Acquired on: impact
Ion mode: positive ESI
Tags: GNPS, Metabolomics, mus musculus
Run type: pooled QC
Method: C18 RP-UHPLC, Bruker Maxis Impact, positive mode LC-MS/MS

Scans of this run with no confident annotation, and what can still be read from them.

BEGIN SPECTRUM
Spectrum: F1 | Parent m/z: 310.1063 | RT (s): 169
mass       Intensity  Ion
155.0029   2
182.0584   5          C12H8NO+
210.0534   17         C13H8NO2+
210.0917   9          C14H12NO+
211.0529   3
238.0856   100        C15H12NO2+
239.0874   15
240.0925   3
282.0740   17         C16H12NO4+
283.0841   3
310.1087   27         C18H16NO4+ (precursor)
END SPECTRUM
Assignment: Ion formula probably C18H16NO4+. (p = 0.58)

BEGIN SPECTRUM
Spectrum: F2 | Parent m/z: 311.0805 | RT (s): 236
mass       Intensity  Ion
92.0496    12         C6H6N+ (piece *c1ccc(N)cc1)
108.0439   44         C6H6NO+
109.0472   3
127.0492   4
141.0521   5
154.0603   14         C6H8N3O2+ (piece *Nc1cc(OC)nc(OC)n1)
155.0677   8
156.0104   35         C6H6NO2S+ (piece *S(=O)(=O)c1ccc(N)cc1)
156.0758   100        C6H10N3O2+ (piece *Nc1cc(OC)nc(OC)n1)
157.0131   2
157.0472   4
157.0788   8
173.0571   9
218.0223   8          C6H8N3O4S+ (piece *S(=O)(=O)Nc1cc(OC)nc(OC)n1)
230.0797   5
245.1024   11         C12H13N4O2+
311.0803   14         C12H15N4O4S+ (precursor)
END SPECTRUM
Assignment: Likely Sulfadimethoxine, COc1cc(NS(=O)(=O)c2ccc(N)cc2)nc(OC)n1 (C12H14N4O4S, [M+H]+). Class: Benzene and substituted derivatives. (p = 0.79).
Candidates for C12H14N4O4S [M+H]+, with the chance of each: 79% Sulfadimethoxine, COc1cc(NS(=O)(=O)c2ccc(N)cc2)nc(OC)n1 | 9% sulphamoprine, COc1cc(OC)nc(NS(=O)(=O)c2ccc(N)cc2)n1 | 5% Sulfadoxine, COc1ncnc(NS(=O)(=O)c2ccc(N)cc2)c1OC | 7% something else

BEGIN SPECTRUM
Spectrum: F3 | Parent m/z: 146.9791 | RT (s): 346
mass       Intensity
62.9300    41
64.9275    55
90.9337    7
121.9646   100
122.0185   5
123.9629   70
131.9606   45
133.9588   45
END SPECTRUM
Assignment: Likely inorganic or metal-containing ion. (p = 0.80)

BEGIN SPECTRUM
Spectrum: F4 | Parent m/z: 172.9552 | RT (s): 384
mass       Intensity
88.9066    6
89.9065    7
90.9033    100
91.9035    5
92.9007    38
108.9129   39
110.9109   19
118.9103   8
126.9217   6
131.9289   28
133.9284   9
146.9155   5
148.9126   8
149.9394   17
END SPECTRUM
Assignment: Likely inorganic or metal-containing ion. (p = 0.80)

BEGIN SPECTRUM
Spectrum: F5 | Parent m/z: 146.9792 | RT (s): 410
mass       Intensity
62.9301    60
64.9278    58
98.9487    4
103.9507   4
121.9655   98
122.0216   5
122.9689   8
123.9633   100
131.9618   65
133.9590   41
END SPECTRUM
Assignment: Likely inorganic or metal-containing ion. (p = 0.80)

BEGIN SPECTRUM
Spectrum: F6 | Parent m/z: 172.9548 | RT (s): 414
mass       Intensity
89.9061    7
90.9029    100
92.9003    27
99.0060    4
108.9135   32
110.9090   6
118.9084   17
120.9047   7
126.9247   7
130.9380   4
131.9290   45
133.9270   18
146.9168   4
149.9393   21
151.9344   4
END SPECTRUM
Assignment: Likely inorganic or metal-containing ion. (p = 0.80)

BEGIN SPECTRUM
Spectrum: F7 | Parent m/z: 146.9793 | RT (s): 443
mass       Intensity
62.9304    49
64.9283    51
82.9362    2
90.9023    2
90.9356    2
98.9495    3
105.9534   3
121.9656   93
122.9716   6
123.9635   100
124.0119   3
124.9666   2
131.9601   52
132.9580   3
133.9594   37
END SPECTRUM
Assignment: Likely inorganic or metal-containing ion. (p = 0.80)

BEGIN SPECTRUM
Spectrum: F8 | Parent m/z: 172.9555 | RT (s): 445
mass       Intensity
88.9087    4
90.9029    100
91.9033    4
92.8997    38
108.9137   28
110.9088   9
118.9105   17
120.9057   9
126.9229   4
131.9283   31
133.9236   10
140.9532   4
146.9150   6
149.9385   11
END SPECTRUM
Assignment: Likely inorganic or metal-containing ion. (p = 0.80)

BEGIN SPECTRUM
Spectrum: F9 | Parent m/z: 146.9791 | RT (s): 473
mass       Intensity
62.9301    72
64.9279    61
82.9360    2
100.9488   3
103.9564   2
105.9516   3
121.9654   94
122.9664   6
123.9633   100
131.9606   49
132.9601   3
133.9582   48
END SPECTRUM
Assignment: Likely inorganic or metal-containing ion. (p = 0.80)

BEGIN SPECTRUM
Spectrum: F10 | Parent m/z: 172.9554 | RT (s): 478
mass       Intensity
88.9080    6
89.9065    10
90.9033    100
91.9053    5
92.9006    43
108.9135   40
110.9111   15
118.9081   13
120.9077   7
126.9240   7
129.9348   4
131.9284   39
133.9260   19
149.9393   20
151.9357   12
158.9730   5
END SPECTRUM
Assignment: Likely inorganic or metal-containing ion. (p = 0.80)

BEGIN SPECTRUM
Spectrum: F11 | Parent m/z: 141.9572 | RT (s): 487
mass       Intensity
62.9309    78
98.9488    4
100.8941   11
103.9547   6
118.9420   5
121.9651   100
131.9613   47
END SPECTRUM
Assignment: Likely inorganic or metal-containing ion. (p = 0.80)

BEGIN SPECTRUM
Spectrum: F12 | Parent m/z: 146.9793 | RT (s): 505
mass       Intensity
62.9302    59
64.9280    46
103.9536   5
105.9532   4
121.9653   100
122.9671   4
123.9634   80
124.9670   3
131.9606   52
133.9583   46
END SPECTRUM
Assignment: Likely inorganic or metal-containing ion. (p = 0.80)

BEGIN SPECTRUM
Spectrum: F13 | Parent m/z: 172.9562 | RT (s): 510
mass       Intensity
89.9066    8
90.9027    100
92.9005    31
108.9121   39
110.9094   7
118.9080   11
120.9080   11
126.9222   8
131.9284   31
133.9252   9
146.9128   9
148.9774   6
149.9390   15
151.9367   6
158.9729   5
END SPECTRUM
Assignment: Likely inorganic or metal-containing ion. (p = 0.80)

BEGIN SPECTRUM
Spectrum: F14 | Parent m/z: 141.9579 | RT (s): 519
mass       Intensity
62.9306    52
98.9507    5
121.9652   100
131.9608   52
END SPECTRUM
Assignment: Likely inorganic or metal-containing ion. (p = 0.80)

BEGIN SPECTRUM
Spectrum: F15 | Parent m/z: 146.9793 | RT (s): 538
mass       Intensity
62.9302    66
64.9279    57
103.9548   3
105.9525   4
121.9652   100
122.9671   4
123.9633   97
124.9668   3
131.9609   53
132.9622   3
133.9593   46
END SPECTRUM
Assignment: Likely inorganic or metal-containing ion. (p = 0.80)

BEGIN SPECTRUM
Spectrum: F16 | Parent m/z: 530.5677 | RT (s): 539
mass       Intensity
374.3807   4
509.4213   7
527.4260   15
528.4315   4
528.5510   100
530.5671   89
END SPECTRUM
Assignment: Tentative formulas, best first: C37H72N+ 0.52. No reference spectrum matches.

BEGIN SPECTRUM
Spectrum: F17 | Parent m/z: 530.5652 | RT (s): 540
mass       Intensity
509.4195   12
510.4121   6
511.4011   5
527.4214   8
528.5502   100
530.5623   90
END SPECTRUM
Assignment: Tentative formulas, best first: C37H72N+ 0.26. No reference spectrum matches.

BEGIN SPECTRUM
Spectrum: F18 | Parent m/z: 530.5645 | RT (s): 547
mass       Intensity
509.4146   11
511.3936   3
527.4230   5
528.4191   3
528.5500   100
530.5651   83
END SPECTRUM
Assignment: Tentative formulas, best first: C37H72N+ 0.29. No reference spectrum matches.

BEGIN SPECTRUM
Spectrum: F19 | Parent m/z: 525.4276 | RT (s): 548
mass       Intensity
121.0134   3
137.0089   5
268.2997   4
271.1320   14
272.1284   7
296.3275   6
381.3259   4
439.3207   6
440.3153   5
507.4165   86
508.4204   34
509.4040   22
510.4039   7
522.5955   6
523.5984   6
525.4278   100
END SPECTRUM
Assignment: Precursor loses H2O to 507.4165. Tentative formulas, best first: C30H57N2O5+ 0.44. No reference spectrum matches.

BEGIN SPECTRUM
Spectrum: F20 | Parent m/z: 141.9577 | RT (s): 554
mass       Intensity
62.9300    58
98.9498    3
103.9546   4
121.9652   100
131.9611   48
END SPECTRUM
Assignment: Likely inorganic or metal-containing ion. (p = 0.80)

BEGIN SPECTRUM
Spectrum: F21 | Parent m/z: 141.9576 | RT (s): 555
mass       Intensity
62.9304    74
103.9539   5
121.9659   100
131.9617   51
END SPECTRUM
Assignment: Likely inorganic or metal-containing ion. (p = 0.80)

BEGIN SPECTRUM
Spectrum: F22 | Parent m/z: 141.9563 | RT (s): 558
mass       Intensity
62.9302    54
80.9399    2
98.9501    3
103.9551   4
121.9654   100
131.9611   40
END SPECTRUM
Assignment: Likely inorganic or metal-containing ion. (p = 0.80)
